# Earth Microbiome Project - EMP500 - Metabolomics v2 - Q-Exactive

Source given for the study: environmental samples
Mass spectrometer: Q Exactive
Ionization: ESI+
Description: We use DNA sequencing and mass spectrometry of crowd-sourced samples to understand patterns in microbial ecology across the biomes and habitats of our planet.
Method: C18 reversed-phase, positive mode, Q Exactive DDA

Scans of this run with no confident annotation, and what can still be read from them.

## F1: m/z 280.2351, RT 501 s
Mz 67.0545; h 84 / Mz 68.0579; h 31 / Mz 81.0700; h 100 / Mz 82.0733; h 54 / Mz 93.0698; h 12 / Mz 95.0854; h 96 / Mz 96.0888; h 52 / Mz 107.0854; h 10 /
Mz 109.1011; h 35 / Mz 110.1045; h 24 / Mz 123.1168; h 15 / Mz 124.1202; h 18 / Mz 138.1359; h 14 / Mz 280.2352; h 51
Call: Composition C18H31O2+; not identified further. Likely class: Fatty Acyls. What was isolated is the M+1 isotope of that ion.

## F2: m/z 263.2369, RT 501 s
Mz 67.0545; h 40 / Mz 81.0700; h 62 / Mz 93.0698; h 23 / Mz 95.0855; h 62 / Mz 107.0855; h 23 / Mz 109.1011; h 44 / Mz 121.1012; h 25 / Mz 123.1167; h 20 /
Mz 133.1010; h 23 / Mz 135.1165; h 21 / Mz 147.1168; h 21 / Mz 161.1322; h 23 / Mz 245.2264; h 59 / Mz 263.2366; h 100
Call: Composition C18H31O+; not identified further. Likely class: Fatty Acyls.
Peaks: 67.0545 = C5H7+ | 81.0700 = C6H9+ | 93.0698 = C7H9+ | 95.0855 = C7H11+ | 107.0855 = C8H11+ | 109.1011 = C8H13+ | 123.1167 = C9H15+ | 133.1010 = C10H13+ | 135.1165 = C10H15+ | 147.1168 = C11H15+ | 161.1322 = C12H17+ | 245.2264 = C18H29+ (H2O lost) | 263.2366 = C18H31O+ precursor

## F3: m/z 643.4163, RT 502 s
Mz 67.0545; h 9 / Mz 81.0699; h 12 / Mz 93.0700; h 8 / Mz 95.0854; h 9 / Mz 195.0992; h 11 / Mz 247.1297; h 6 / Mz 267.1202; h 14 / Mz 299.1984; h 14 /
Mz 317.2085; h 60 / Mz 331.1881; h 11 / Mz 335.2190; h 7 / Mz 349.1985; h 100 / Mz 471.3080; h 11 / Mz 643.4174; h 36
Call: Small ions: 95.0854 C7H11+, 93.0700 C7H9+, 81.0699 C6H9+, 67.0545 C5H7+. Tentative formulas, best first: C36H60NaO8+, score 0.18.

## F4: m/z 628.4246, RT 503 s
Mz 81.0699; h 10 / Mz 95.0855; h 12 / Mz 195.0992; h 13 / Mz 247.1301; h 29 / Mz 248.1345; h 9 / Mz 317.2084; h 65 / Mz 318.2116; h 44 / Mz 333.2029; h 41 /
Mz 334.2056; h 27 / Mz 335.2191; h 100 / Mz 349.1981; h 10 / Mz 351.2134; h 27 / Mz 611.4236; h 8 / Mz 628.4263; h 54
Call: Small ions: 95.0855 C7H11+, 81.0699 C6H9+.

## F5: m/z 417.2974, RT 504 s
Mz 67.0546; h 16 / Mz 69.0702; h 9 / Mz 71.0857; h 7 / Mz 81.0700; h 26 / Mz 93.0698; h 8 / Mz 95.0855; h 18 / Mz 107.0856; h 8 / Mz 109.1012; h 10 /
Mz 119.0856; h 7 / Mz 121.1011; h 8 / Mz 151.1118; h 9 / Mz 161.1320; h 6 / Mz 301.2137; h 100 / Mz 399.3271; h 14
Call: Tentatively 8-hexanoyloxyoctadeca-9,12-dienoic acid, CCCCCC=CCC=CC(CCCCCCC(=O)O)OC(=O)CCCCC or a related isomer (C24H42O4, [M+Na]+).
Peaks: 67.0546 = C5H7+ | 69.0702 = C5H9+ | 71.0857 = C5H11+ | 81.0700 = C6H9+ | 93.0698 = C7H9+ | 95.0855 = C7H11+ | 107.0856 = C8H11+ | 109.1012 = C8H13+ | 119.0856 = C9H11+ | 151.1118 = C10H15O+ | 161.1320 = C12H17+ | 301.2137 = C18H30NaO2+
Chance of each structure for C24H42O4 [M+Na]+: 8-hexanoyloxyoctadeca-9,12-dienoic acid, CCCCCC=CCC=CC(CCCCCCC(=O)O)OC(=O)CCCCC (0.36) | other (0.64)

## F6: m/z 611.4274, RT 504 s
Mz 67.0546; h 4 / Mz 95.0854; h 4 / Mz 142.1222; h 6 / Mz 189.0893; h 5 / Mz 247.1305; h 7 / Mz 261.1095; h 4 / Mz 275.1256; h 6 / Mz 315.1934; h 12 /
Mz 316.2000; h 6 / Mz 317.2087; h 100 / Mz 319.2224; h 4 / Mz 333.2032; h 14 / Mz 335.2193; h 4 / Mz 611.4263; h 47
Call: Ion formula probably C36H60NaO6+.
Peaks: 95.0854 = C7H11+ | 189.0893 = C10H14NaO2+ | 247.1305 = C13H20NaO3+ | 261.1095 = C13H18NaO4+ | 275.1256 = C14H20NaO4+ | 315.1934 = C18H28NaO3+ | 317.2087 = C18H30NaO3+ | 333.2032 = C18H30NaO4+ | 335.2193 = C18H32NaO4+ | 611.4263 = C36H60NaO6+ precursor

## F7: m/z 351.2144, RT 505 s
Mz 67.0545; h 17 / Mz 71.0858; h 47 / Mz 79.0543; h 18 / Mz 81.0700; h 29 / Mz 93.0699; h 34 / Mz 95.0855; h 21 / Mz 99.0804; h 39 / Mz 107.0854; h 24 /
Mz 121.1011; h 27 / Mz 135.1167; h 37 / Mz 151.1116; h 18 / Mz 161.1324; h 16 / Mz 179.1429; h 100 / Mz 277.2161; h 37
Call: Ion formula probably C18H32NaO5+.
Peaks: 67.0545 = C5H7+ | 71.0858 = C5H11+ | 79.0543 = C6H7+ | 81.0700 = C6H9+ | 93.0699 = C7H9+ | 95.0855 = C7H11+ | 99.0804 = C6H11O+ | 107.0854 = C8H11+ | 135.1167 = C10H15+ | 151.1116 = C10H15O+ | 161.1324 = C12H17+ | 179.1429 = C12H19O+ | 277.2161 = C18H29O2+ (H3NaO3 lost)

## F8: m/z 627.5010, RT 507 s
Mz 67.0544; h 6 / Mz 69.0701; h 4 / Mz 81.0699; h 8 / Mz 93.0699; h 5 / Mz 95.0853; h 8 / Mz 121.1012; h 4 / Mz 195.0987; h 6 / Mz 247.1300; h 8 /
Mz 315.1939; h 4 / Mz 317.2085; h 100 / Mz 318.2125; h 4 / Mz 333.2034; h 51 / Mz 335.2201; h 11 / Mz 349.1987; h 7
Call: Small ions: 95.0853 C7H11+, 81.0699 C6H9+, 67.0544 C5H7+.

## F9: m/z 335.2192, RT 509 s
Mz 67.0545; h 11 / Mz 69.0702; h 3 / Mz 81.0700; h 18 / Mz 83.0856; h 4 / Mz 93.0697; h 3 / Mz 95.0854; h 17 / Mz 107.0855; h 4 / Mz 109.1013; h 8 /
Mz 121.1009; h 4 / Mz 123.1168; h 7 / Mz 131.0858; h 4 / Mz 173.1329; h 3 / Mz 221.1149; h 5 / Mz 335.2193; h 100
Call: C18H32NaO4+; most likely C18H32O4 as [M+Na]+. No structure assigned.
Peaks: 67.0545 = C5H7+ | 69.0702 = C5H9+ | 81.0700 = C6H9+ | 83.0856 = C6H11+ | 93.0697 = C7H9+ | 95.0854 = C7H11+ | 107.0855 = C8H11+ | 109.1013 = C8H13+ | 123.1168 = C9H15+ | 131.0858 = C10H11+ | 173.1329 = C13H17+ | 221.1149 = C11H18NaO3+ | 335.2193 = C18H32NaO4+ precursor

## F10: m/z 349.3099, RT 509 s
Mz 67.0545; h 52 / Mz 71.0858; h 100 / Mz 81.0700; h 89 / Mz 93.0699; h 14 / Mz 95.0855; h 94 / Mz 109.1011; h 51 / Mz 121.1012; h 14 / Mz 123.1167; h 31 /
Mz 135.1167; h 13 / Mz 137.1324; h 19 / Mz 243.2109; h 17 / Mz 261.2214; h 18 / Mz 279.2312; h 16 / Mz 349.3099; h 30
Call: Composition C23H41O2+; not identified further. Likely class: Fatty Acyls.
Peaks: 67.0545 = C5H7+ | 71.0858 = C5H11+ | 81.0700 = C6H9+ | 93.0699 = C7H9+ | 95.0855 = C7H11+ | 109.1011 = C8H13+ | 123.1167 = C9H15+ | 135.1167 = C10H15+ | 137.1324 = C10H17+ | 261.2214 = C18H29O+ (C5H12O lost) | 279.2312 = C18H31O2+ (C5H10 lost) | 349.3099 = C23H41O2+ precursor

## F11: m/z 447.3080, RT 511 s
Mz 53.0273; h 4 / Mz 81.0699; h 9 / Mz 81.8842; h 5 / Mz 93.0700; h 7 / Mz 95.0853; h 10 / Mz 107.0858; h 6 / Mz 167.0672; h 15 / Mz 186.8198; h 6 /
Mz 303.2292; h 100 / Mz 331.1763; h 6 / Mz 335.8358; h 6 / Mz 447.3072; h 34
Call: Ion formula probably C25H44NaO5+. This scan alone may not settle the call.
Peaks: 81.0699 = C6H9+ | 93.0700 = C7H9+ | 95.0853 = C7H11+ | 107.0858 = C8H11+ | 167.0672 = C7H12NaO3+ | 303.2292 = C18H32NaO2+ | 447.3072 = C25H44NaO5+ precursor

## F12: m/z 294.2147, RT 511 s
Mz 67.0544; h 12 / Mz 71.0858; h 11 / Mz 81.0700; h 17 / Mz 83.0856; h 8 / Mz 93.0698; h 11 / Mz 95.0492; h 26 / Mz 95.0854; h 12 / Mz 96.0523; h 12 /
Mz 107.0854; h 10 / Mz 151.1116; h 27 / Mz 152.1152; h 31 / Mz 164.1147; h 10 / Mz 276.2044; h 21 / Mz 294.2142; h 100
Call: Ion formula probably C18H29O3+. What was isolated is the M+1 isotope of that ion.

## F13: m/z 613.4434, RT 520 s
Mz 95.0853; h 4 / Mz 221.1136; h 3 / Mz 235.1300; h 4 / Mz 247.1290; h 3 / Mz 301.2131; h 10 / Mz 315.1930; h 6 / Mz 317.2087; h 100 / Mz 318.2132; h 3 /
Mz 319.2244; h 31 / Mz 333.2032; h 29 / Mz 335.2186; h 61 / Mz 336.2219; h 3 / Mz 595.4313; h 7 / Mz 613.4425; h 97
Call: Ion formula probably C36H62NaO6+.
Peaks: 95.0853 = C7H11+ | 301.2131 = C18H30NaO2+ | 315.1930 = C18H28NaO3+ | 317.2087 = C18H30NaO3+ | 319.2244 = C18H32NaO3+ | 333.2032 = C18H30NaO4+ | 335.2186 = C18H32NaO4+ | 595.4313 = C36H60NaO5+ (H2O lost) | 613.4425 = C36H62NaO6+ precursor

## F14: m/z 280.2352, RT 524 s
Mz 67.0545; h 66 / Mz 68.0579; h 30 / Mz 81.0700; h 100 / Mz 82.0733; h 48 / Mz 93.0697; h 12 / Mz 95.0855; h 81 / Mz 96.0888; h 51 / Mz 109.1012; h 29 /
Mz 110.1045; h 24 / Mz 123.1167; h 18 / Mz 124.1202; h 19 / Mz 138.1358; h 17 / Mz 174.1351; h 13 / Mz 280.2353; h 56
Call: Composition C18H31O2+; not identified further. Likely class: Fatty Acyls. What was isolated is the M+1 isotope of that ion.

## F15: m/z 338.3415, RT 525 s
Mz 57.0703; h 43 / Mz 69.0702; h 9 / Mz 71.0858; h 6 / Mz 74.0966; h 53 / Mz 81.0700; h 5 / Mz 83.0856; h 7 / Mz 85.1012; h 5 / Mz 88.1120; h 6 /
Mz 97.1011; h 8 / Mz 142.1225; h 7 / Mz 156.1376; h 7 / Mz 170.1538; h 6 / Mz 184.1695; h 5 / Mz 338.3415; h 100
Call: C22H44NO+; most likely C22H43NO as [M+H]+. No structure assigned.
Peaks: 57.0703 = C4H9+ | 69.0702 = C5H9+ | 71.0858 = C5H11+ | 74.0966 = C4H12N+ | 81.0700 = C6H9+ | 83.0856 = C6H11+ | 85.1012 = C6H13+ | 88.1120 = C5H14N+ | 97.1011 = C7H13+ | 142.1225 = C8H16NO+ | 156.1376 = C9H18NO+ | 170.1538 = C10H20NO+ | 184.1695 = C11H22NO+ | 338.3415 = C22H44NO+ precursor
